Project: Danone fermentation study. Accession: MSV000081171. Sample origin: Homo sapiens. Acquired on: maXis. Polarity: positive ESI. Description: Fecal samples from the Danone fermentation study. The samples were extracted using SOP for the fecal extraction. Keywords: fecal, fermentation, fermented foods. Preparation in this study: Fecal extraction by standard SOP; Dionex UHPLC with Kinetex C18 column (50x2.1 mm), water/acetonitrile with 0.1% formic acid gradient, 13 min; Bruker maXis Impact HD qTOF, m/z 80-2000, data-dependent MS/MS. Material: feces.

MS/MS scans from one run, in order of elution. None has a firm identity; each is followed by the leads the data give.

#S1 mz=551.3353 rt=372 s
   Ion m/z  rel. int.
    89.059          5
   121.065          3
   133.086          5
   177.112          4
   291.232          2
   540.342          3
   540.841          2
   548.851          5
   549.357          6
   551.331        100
Small ions: 121.065 C8H9O+, 89.059 C4H9O2+. Possible markers: 89.059 (polyethylene glycol unit).

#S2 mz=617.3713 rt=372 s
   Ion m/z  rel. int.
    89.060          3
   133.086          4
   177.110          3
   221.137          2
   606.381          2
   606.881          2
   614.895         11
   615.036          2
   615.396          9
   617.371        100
Small ions: 133.086 C6H13O3+, 89.060 C4H9O2+. Possible markers: 133.086 (polyethylene glycol unit), 89.060 (polyethylene glycol unit).

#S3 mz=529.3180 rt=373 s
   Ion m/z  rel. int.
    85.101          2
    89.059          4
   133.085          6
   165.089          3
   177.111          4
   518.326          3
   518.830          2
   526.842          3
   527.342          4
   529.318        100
Small ions: 89.059 C4H9O2+, 85.101 C6H13+. Possible markers: 89.059 (polyethylene glycol unit).

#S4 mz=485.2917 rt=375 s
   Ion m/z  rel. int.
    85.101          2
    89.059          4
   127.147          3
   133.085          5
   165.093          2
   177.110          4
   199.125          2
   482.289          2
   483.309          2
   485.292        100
Small ions: 127.147 C9H19+, 89.059 C4H9O2+, 85.101 C6H13+. Possible markers: 89.059 (polyethylene glycol unit).

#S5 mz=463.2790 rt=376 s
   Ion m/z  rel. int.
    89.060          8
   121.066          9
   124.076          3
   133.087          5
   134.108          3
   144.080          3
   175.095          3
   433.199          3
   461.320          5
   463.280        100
Small ions: 144.080 C10H10N+, 124.076 C7H10NO+.

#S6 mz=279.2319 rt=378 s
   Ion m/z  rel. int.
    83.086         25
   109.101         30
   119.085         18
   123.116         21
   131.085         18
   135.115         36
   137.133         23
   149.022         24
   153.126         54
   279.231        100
The ion is C18H31O2+.

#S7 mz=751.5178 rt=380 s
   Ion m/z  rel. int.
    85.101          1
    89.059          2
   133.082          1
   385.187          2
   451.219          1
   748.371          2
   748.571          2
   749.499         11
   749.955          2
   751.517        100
Ion formula probably C37H76NaO13+. Another ion of the same compound would help confirm this.

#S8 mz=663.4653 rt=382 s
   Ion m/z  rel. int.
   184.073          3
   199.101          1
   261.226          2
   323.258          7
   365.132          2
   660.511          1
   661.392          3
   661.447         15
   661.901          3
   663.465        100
Ion formula probably C33H68NaO11+. Another ion of the same compound would help confirm this.

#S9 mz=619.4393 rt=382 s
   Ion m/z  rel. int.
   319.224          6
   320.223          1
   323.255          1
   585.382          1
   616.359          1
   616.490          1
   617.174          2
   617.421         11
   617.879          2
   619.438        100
Ion formula probably C31H64NaO10+. Another ion of the same compound would help confirm this.

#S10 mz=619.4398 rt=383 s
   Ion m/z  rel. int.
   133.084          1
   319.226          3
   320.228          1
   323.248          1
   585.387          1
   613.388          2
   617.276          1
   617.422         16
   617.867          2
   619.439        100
Ion formula probably C31H64NaO10+. Another ion of the same compound would help confirm this.

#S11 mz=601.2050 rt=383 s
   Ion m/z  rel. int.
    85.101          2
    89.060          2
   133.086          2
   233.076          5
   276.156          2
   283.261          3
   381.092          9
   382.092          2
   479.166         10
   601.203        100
Ion formula probably C32H34NaO10+. A better scan would help confirm this.
Annotated peaks: 601.203: precursor | 381.092: C19H18NaO7+ | 133.086: C6H13O3+ | 89.060: C4H9O2+ | 85.101: C6H13+

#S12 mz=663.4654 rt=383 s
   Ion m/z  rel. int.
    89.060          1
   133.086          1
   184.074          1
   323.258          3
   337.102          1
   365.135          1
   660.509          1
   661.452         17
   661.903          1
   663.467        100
Ion formula probably C33H68NaO11+. Another ion of the same compound would help confirm this.

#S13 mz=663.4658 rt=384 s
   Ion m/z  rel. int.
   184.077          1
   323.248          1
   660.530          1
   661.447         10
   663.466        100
Ion formula probably C33H68NaO11+. Another ion of the same compound would help confirm this.

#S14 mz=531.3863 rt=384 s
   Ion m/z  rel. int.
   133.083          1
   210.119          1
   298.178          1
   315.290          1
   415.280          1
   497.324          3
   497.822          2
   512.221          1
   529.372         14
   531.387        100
Ion formula probably C27H56NaO8+. Another ion of the same compound would help confirm this.

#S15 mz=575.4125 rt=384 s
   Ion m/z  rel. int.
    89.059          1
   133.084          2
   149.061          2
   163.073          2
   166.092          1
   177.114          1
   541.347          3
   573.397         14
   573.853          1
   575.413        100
The ion is C29H60NaO9+. Another ion of the same compound would help confirm this.

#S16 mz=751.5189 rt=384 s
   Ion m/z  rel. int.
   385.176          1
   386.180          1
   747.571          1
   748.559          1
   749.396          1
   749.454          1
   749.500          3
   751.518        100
Ion formula probably C37H76NaO13+. Another ion of the same compound would help confirm this.

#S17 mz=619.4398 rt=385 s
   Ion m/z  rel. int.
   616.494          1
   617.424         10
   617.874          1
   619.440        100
Ion formula probably C31H64NaO10+. Another ion of the same compound would help confirm this.

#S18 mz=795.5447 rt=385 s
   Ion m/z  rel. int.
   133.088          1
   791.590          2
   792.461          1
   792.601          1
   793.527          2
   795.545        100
Ion formula probably C39H80NaO14+. Another ion of the same compound would help confirm this.

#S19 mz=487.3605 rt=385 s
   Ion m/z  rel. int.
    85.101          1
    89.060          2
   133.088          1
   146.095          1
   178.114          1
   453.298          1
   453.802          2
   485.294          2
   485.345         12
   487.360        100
Ion formula probably C25H52NaO7+. Another ion of the same compound would help confirm this.

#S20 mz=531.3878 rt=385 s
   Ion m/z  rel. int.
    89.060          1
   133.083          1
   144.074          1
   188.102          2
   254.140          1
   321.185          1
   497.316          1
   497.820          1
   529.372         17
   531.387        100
Ion formula probably C27H56NaO8+. Another ion of the same compound would help confirm this.

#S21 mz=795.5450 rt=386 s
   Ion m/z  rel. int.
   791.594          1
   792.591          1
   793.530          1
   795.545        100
Ion formula probably C39H80NaO14+. Another ion of the same compound would help confirm this.

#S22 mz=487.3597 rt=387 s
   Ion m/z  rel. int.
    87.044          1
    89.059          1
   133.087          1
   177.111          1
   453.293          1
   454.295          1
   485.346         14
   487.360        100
Ion formula probably C25H52NaO7+. Another ion of the same compound would help confirm this.

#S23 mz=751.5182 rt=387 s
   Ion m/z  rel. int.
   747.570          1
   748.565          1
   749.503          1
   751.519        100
Ion formula probably C37H76NaO13+. Another ion of the same compound would help confirm this.

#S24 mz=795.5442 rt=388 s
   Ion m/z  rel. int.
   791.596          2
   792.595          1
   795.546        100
Ion formula probably C39H80NaO14+. Another ion of the same compound would help confirm this.

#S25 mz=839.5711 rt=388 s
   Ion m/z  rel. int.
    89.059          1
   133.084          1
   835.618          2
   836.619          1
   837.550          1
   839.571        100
Ion formula probably C41H84NaO15+. Another ion of the same compound would help confirm this.

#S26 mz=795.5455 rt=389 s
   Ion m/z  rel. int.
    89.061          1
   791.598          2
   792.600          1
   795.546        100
Ion formula probably C39H80NaO14+. Another ion of the same compound would help confirm this.

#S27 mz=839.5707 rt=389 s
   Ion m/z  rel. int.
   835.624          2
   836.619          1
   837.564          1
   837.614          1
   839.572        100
Ion formula probably C41H84NaO15+. Another ion of the same compound would help confirm this.

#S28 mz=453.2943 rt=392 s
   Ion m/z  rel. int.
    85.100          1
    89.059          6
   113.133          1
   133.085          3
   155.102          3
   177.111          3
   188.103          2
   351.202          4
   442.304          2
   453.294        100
Small ions: 113.133 C8H17+, 89.059 C4H9O2+, 85.100 C6H13+. Possible markers: 89.059 (polyethylene glycol unit).

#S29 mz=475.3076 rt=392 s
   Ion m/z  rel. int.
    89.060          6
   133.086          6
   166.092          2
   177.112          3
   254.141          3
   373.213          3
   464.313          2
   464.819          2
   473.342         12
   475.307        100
Small ions: 133.086 C6H13O3+, 89.060 C4H9O2+. Possible markers: 133.086 (polyethylene glycol unit), 89.060 (polyethylene glycol unit).

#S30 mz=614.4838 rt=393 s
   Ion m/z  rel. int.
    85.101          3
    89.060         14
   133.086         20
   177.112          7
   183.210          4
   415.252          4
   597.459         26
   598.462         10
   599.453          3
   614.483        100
The ion is C31H68NO10+.
Annotated peaks: 614.483: precursor | 415.252: C18H39O10+ loss of C13H29N | 183.210: C13H27+ | 177.112: C8H17O4+ | 133.086: C6H13O3+ | 89.060: C4H9O2+ | 85.101: C6H13+
